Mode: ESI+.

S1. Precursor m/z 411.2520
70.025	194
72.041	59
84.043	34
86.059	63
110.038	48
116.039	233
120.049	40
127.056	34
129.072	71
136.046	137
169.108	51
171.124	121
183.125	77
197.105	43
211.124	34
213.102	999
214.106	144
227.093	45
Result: Small ions: 171.124 C7H15N4O+, 169.108 C7H13N4O+, 86.059 C4H8NO+. It comes off at 74 s.

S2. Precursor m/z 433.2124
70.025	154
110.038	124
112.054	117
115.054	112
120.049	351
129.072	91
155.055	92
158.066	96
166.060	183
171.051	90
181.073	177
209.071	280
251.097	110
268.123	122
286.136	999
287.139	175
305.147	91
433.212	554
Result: Small ions: 115.054 C9H7+. It comes off at 94 s.

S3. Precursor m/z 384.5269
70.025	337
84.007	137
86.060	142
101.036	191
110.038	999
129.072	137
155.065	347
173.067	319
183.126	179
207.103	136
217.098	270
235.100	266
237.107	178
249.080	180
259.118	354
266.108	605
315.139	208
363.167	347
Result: Small ions: 86.060 C4H8NO+, 84.007 C3H2NO2+. It comes off at 73 s.

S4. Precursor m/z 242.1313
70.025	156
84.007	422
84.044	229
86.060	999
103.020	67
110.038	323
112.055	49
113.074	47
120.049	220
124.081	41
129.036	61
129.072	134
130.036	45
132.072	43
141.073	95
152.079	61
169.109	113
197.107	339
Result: Small ions: 86.060 C4H8NO+. It comes off at 72 s.

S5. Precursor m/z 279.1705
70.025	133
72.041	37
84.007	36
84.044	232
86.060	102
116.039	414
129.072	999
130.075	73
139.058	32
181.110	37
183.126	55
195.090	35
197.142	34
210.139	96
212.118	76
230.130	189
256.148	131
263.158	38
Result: Small ions: 86.060 C4H8NO+, 84.044 C4H6NO+. Possible markers: 84.044 (glutamate or glutamine fragment). It comes off at 79 s.

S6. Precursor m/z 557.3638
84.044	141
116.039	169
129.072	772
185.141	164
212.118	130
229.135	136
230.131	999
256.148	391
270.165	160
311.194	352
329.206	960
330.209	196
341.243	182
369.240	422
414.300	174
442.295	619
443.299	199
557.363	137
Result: Small ions: 84.044 C4H6NO+. It comes off at 80 s.

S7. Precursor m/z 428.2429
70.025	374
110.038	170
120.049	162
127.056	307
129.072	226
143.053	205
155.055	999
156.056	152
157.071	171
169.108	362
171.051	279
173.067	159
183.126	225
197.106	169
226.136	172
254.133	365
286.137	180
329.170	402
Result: Small ions: 169.108 C7H13N4O+. It comes off at 87 s.

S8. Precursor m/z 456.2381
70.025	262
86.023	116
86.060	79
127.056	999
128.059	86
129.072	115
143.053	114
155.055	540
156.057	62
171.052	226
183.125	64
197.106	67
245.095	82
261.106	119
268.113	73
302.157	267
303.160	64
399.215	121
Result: Small ions: 86.060 C4H8NO+, 86.023 C3H4NO2+. It comes off at 86 s.

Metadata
Sample origin: Paenibacillus
Instrument: impact HD
Time: 48 h
Medium: BHI
Material: bacterial culture extract
Treatment: coffee extract
Project: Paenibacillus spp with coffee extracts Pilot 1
